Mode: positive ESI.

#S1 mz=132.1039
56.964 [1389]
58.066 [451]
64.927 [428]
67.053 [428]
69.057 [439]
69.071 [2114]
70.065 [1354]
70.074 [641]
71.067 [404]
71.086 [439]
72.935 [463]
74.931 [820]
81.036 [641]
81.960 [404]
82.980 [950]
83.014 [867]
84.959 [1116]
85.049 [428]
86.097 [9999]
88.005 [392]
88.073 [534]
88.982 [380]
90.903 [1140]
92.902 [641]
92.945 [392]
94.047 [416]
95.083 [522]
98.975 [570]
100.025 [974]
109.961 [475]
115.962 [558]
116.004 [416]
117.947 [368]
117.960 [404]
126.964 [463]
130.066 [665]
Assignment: Tentative composition C6H14NO2+. The call may need more than this one scan. Elutes at 34.4 min.
Chance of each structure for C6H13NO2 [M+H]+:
- Isoleucine, CCC(C)C(N)C(=O)O: 16%
- not listed: 84%
Fragment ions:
- m/z 58.066 C3H8N+ (C3H6O2 lost)
- m/z 69.071 C5H9+ (CH5NO2 lost)
- m/z 70.065 C4H8N+ (C2H6O2 lost)
- m/z 71.086 C5H11+ (CH3NO2 lost)
- m/z 86.097 C5H12N+ (CH2O2 lost)

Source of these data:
Acquired on: maXis
Preparation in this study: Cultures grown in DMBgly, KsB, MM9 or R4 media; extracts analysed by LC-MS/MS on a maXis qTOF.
Run details: medium: MM9; run type: medium control
Data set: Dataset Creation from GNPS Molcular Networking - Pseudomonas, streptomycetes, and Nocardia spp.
